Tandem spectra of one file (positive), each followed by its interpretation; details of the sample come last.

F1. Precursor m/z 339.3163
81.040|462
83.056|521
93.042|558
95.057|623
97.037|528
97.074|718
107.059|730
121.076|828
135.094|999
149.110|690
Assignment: Formula: undetermined. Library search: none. RT 7.1 min.

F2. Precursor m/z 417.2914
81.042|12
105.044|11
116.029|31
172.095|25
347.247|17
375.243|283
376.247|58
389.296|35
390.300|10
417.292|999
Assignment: Losses from the precursor: CO to 389.296, C3H6 to 375.243. Formula: undetermined. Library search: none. RT 7.2 min.

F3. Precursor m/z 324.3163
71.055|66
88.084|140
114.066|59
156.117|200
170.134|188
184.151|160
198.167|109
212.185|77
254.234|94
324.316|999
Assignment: Formula: undetermined. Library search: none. RT 7.3 min.

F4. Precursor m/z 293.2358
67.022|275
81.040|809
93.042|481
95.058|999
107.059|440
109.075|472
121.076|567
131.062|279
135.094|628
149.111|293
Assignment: Formula: undetermined. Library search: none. RT 7.4 min.

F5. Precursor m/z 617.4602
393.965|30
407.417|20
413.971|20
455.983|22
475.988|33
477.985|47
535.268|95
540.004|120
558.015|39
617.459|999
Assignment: Formula: undetermined. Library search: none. RT 7.5 min.

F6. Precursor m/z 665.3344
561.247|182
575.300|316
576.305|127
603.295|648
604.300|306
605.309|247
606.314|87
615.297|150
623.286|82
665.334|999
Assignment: C39H45N4O6+; most likely C39H44N4O6 as [M+H]+. No structure assigned. Likely class: Tetrapyrroles and derivatives. Confidence 0.77. RT 7.5 min.
Assigned peaks: 561.247 C34H33N4O4+; 575.300 C36H39N4O3+ (loss of C3H6O3); 603.295 C37H39N4O4+ (loss of C2H6O2); 605.309 C37H41N4O4+ (loss of C2H4O2); 615.297 C38H39N4O4+ (loss of CH6O2); 623.286 C36H39N4O6+ (loss of C3H6); 665.334 precursor

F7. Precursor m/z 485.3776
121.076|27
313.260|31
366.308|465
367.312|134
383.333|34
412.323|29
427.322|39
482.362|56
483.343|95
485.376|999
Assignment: Candidate ion formulas, none certain: C27H53N2O3S+ 0.09. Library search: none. RT 7.6 min.

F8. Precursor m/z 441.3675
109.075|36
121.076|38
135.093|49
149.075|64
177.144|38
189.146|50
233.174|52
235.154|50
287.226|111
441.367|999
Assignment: Formula: undetermined. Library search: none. RT 7.7 min.

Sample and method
Sample origin: Cyanobacteria
MS platform: maXis
Study design: Cyanobacteria crude extracts and solid-phase extraction (SPE) fractions were analysed by LC-MS/MS for molecular networking. The runs include extracts, fractions, pooled QC and methanol blanks, with no designed comparison between conditions.
Method: C18 reversed phase, ESI, maXis Q-TOF
Dataset: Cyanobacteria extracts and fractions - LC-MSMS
Keywords: Cyanobacteria
